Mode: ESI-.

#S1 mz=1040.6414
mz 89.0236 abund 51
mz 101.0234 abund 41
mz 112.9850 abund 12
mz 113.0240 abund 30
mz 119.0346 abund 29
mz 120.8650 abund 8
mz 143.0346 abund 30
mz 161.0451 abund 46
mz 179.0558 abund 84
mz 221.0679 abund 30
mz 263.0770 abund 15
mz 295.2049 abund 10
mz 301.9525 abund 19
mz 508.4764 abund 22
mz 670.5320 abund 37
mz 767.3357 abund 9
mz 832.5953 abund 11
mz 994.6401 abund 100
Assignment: Ion formula probably C51H94NO20-. This scan alone may not settle the call. RT = 457 s CE 25.
Annotated peaks: 832.5953 C48H82NO10-; 508.4764 C32H62NO3-; 221.0679 C8H13O7-; 179.0558 C6H11O6-; 161.0451 C6H9O5-; 143.0346 C6H7O4-; 119.0346 C4H7O4-; 113.0240 C5H5O3-

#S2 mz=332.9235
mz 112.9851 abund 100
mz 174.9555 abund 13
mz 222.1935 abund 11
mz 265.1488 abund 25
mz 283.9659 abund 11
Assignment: Reads as inorganic or metal-containing ion. RT = 458 s CE 25.

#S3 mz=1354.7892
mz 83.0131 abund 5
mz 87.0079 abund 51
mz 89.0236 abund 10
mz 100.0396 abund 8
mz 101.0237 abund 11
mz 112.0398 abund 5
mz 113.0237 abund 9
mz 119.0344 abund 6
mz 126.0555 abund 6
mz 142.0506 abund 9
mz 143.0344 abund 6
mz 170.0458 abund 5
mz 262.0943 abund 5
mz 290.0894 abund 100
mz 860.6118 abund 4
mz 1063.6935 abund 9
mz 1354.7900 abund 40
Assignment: Tentatively CCCCCCCCCCCCCC=CC(O)C(COC1OC(CO)C(OC2OC(CO)C(OC3OC(COC4(C(=O)O)CC(O)C(NC(C)=O)C(C(O)C(O)CO)O4)C(O)C(O)C3NC(C)=O)C(O)C2O)C(O)C1O)NC(=O)CCCCCCCCCCCCCCC or a related isomer (C65H117N3O26, [M-H]-). Class: Sphingolipids. RT = 458 s CE 25.
Structure candidates for C65H117N3O26 [M-H]-, most likely first: GM2 d18:1/16:0, CCCCCCCCCCCCCC=CC(O)C(COC1OC(CO)C(OC2OC(CO)C(OC3OC(CO)C(O)C(O)C3NC(C)=O)C(OC3(C(=O)O)CC(O)C(NC(C)=O)C(C(O)C(O)CO)O3)C2O)C(O)C1O)NC(=O)CCCCCCCCCCCCCCC: 30%; GM2 d20:1/14:0, CCCCCCCCCCCCCCCC=CC(O)C(COC1OC(CO)C(OC2OC(CO)C(OC3OC(CO)C(O)C(O)C3NC(C)=O)C(OC3(C(=O)O)CC(O)C(NC(C)=O)C(C(O)C(O)CO)O3)C2O)C(O)C1O)NC(=O)CCCCCCCCCCCCC: 23%; CCCCCCCCCCCCCC=CC(O)C(COC1OC(CO)C(OC2OC(CO)C(OC3OC(COC4(C(=O)O)CC(O)C(NC(C)=O)C(C(O)C(O)CO)O4)C(O)C(O)C3NC(C)=O)C(O)C2O)C(O)C1O)NC(=O)CCCCCCCCCCCCCCC: 3%; other: 44%
Annotated peaks: 1354.7900 C65H116N3O26- (precursor); 1063.6935 C54H99N2O18-; 860.6118 C46H86NO13-; 290.0894 C11H16NO8-; 262.0943 C10H16NO7-; 170.0458 C7H8NO4-; 142.0506 C6H8NO3-; 126.0555 C6H8NO2-; 112.0398 C5H6NO2-

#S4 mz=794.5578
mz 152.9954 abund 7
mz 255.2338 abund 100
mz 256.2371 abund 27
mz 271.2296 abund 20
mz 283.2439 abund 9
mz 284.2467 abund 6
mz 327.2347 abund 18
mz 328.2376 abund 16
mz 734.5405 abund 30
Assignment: A weak lead: PC 32:0;O, C40H80NO9P, [M+HCOO]-. The spectrum may be mixed. RT = 460 s CE 25.
Annotated peaks: 327.2347 C22H31O2-; 283.2439 C21H31-; 271.2296 C16H31O3-; 255.2338 C16H31O2-; 152.9954 C3H6O5P-

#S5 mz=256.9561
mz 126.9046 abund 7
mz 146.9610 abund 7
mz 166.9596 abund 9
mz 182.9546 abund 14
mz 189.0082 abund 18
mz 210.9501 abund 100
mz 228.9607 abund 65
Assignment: Reads as inorganic or metal-containing ion. RT = 460 s CE 25.

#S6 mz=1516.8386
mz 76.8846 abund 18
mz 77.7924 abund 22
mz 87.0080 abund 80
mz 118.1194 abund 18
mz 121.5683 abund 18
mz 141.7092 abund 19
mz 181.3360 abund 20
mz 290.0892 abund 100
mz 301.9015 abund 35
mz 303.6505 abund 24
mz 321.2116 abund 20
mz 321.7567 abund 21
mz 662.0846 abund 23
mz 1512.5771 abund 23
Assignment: Ion formula probably C71H126N3O31-. This scan alone may not settle the call. Much of the strong signal is not assigned to this ion. RT = 461 s CE 25.

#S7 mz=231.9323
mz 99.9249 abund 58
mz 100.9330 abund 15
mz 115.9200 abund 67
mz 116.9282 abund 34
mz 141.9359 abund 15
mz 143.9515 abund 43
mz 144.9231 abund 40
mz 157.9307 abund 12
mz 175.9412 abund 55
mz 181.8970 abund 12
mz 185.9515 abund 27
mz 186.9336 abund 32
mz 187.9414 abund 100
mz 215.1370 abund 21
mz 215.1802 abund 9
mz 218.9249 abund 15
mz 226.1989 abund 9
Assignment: Reads as inorganic or metal-containing ion. RT = 461 s CE 25.

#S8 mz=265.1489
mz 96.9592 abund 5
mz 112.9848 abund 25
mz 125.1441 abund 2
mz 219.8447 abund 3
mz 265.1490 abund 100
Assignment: Ion formula probably C12H25O4S-. RT = 462 s CE 25.

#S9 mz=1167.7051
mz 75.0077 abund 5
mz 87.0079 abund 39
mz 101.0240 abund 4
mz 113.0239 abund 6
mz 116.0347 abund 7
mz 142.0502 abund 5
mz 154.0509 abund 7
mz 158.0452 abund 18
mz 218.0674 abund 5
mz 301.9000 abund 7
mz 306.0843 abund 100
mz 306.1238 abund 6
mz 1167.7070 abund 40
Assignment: Tentatively CCCCCCCCCCCCCC=CC(O)C(COC1OC(CO)C(OC2OC(CO)C(O)C(OC3(C(=O)O)CC(O)C(NC(=O)CO)C(C(O)C(O)CO)O3)C2O)C(O)C1O)NC(=O)CCCCCCCCCCCCCCC or a related isomer (C57H104N2O22, [M-H]-). RT = 463 s CE 25.
Structure candidates for C57H104N2O22 [M-H]-, most likely first: CCCCCCCCCCCCCC=CC(O)C(COC1OC(CO)C(OC2OC(CO)C(O)C(OC3(C(=O)O)CC(O)C(NC(=O)CO)C(C(O)C(O)CO)O3)C2O)C(O)C1O)NC(=O)CCCCCCCCCCCCCCC: 43%; other: 57%
Annotated peaks: 1167.7070 C57H103N2O22- (precursor); 306.0843 C11H16NO9-; 218.0674 C8H12NO6-; 154.0509 C7H8NO3-; 116.0347 C4H6NO3-; 113.0239 C5H5O3-; 101.0240 C4H5O3-

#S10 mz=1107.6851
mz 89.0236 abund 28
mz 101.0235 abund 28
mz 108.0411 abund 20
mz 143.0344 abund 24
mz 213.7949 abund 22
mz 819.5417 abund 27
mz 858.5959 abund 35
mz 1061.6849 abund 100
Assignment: Ion formula probably C55H99N2O20-. This ion alone may not settle the call. RT = 464 s CE 25.

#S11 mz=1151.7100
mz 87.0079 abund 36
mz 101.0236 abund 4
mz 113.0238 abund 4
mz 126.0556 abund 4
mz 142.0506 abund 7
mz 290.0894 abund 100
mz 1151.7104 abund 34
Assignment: C57H103N2O21-; most likely C57H104N2O21 as [M-H]-. No structure assigned. Class: Sphingolipids. RT = 464 s CE 25.
Structure candidates for C57H104N2O21 [M-H]-, most likely first: GM3 d18:1/16:0, CCCCCCCCCCCCCC=CC(O)C(COC1OC(CO)C(OC2OC(CO)C(O)C(OC3(C(=O)O)CC(O)C(NC(C)=O)C(C(O)C(O)CO)O3)C2O)C(O)C1O)NC(=O)CCCCCCCCCCCCCCC: 30%; GM3 d20:1/14:0, CCCCCCCCCCCCCCCC=CC(O)C(COC1OC(CO)C(OC2OC(CO)C(O)C(OC3(C(=O)O)CC(O)C(NC(C)=O)C(C(O)C(O)CO)O3)C2O)C(O)C1O)NC(=O)CCCCCCCCCCCCC: 10%; CCCCCCCCCCCCCCC=CC(O)C(COC1OC(CO)C(OC2OC(CO)C(O)C(OC3(C(=O)O)CC(O)C(NC(C)=O)C(C(O)C(O)CO)O3)C2O)C(O)C1O)NC(=O)CCCCCCCCCCCCCC: 3%; CCCCCCCCCC=CC(O)C(COC1OC(CO)C(OC2OC(CO)C(O)C(OC3(C(=O)O)CC(O)C(NC(C)=O)C(C(O)C(O)CO)O3)C2O)C(O)C1O)NC(=O)CCCCCCCCCCCCCCCCCCC: 3%; other: 54%
Annotated peaks: 1151.7104 C57H103N2O21- (precursor); 290.0894 C11H16NO8-; 142.0506 C6H8NO3-; 126.0556 C6H8NO2-

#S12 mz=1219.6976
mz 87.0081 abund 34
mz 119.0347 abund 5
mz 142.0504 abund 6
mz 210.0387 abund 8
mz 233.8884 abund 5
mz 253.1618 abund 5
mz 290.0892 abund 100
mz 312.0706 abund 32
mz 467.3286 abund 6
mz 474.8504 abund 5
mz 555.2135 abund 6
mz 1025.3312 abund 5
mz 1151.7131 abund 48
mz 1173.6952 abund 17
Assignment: Tentatively GM3 d18:0/16:1, CCCCCCC=CCCCCCCCC(=O)NC(COC1OC(CO)C(OC2OC(CO)C(O)C(OC3(C(=O)O)CC(O)C(NC(C)=O)C(C(O)C(O)CO)O3)C2O)C(O)C1O)C(O)CCCCCCCCCCCCCCC or a related isomer (C57H104N2O21, [M-H+HCOONa]-). Class: Sphingolipids. This ion alone may not settle the call. RT = 464 s CE 25.
Annotated peaks: 467.3286 C29H43N2O3-; 312.0706 C11H15NNaO8-; 290.0892 C11H16NO8-; 210.0387 C7H9NNaO5-; 142.0504 C6H8NO3-; 119.0347 C4H7O4-; 87.0081 C3H3O3-

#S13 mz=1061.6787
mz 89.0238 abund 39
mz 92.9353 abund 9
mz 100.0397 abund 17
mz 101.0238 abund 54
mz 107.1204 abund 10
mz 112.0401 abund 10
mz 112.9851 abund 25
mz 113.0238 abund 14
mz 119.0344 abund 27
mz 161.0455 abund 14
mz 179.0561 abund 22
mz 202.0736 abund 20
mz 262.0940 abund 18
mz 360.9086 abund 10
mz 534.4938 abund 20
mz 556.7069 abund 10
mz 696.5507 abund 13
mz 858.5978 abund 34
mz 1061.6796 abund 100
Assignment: C54H97N2O18-; most likely C54H98N2O18 as [M-H]-. No structure assigned. Class: Sphingolipids. RT = 465 s CE 25.
Structure candidates for C54H98N2O18 [M-H]-, most likely first: GA2 d18:1/16:1, CCCCCCC=CCCCCCCCC(=O)NC(COC1OC(CO)C(OC2OC(CO)C(OC3OC(CO)C(O)C(O)C3NC(C)=O)C(O)C2O)C(O)C1O)C(O)C=CCCCCCCCCCCCCC: 13%; other: 87%
Annotated peaks: 1061.6796 C54H97N2O18- (precursor); 858.5978 C46H84NO13-; 262.0940 C10H16NO7-; 202.0736 C8H12NO5-; 179.0561 C6H11O6-; 161.0455 C6H9O5-; 119.0344 C4H7O4-; 113.0238 C5H5O3-; 112.0401 C5H6NO2-; 101.0238 C4H5O3-; 89.0238 C3H5O3-

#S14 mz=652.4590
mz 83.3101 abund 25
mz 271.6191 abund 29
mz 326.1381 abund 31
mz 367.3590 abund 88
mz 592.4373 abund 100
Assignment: Ion formula C33H67NO9P-; adduct and structure open. RT = 467 s CE 25.
Annotated peaks: 592.4373 C31H63NO7P-; 367.3590 C24H47O2-; 326.1381 C12H25NO7P-

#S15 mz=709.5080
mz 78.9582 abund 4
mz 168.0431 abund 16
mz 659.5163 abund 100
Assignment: Ion formula probably C37H75ClN2O6P-. RT = 469 s CE 25.

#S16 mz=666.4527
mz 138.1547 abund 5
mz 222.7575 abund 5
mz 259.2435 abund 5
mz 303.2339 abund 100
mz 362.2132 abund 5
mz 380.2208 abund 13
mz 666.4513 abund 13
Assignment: C37H65NO7P-; most likely C37H66NO7P as [M-H]-. No structure assigned. Class: Glycerophospholipids. RT = 469 s CE 25.
Annotated peaks: 666.4513 C37H65NO7P- (precursor); 380.2208 C17H35NO6P-; 362.2132 C24H28NO2-; 303.2339 C20H31O2-; 259.2435 C19H31-

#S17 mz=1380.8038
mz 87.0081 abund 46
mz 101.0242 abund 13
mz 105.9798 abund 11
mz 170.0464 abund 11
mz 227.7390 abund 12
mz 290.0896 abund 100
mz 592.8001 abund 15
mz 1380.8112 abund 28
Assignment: Ion formula probably C67H118N3O26-. This scan alone may not settle the call. RT = 470 s CE 25.
Structure candidates for C67H119N3O26 [M-H]-, most likely first: GM2 d18:1/18:1, CCCCCCCCC=CCCCCCCCC(=O)NC(COC1OC(CO)C(OC2OC(CO)C(OC3OC(CO)C(O)C(O)C3NC(C)=O)C(OC3(C(=O)O)CC(O)C(NC(C)=O)C(C(O)C(O)CO)O3)C2O)C(O)C1O)C(O)C=CCCCCCCCCCCCCC: 19%; GM2 d20:0/16:2, CCCC=CCC=CCCCCCCCC(=O)NC(COC1OC(CO)C(OC2OC(CO)C(OC3OC(CO)C(O)C(O)C3NC(C)=O)C(OC3(C(=O)O)CC(O)C(NC(C)=O)C(C(O)C(O)CO)O3)C2O)C(O)C1O)C(O)CCCCCCCCCCCCCCCCC: 7%; GM2 d18:0/18:2, CCCCCC=CCC=CCCCCCCCC(=O)NC(COC1OC(CO)C(OC2OC(CO)C(OC3OC(CO)C(O)C(O)C3NC(C)=O)C(OC3(C(=O)O)CC(O)C(NC(C)=O)C(C(O)C(O)CO)O3)C2O)C(O)C1O)C(O)CCCCCCCCCCCCCCC: 4%; GM2 d20:1/16:1, CCCCCCC=CCCCCCCCC(=O)NC(COC1OC(CO)C(OC2OC(CO)C(OC3OC(CO)C(O)C(O)C3NC(C)=O)C(OC3(C(=O)O)CC(O)C(NC(C)=O)C(C(O)C(O)CO)O3)C2O)C(O)C1O)C(O)C=CCCCCCCCCCCCCCCC: 3%; other: 67%
Annotated peaks: 1380.8112 C67H118N3O26- (precursor); 290.0896 C11H16NO8-; 170.0464 C7H8NO4-; 101.0242 C4H5O3-

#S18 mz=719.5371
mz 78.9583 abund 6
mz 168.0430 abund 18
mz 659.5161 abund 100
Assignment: Probably SM 32:1;O2, C37H75N2O6P, as [M+HCOO]-. RT = 470 s CE 25.
Annotated peaks: 659.5161 C36H72N2O6P-; 168.0430 C4H11NO4P-

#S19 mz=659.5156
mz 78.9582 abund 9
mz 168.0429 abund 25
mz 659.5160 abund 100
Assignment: C36H72N2O6P-; most likely C36H73N2O6P as [M-H]-. No structure assigned. Class: Sphingolipids. RT = 471 s CE 25.
Annotated peaks: 659.5160 C36H72N2O6P- (precursor); 168.0429 C4H11NO4P-

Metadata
Source: Homo sapiens
Acquired on: ABI Sciex 6600 TripleTOF
Strain: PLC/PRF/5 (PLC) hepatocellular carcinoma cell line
Genotype: circLARP2 knockout
Material: Cultured cells
Sample: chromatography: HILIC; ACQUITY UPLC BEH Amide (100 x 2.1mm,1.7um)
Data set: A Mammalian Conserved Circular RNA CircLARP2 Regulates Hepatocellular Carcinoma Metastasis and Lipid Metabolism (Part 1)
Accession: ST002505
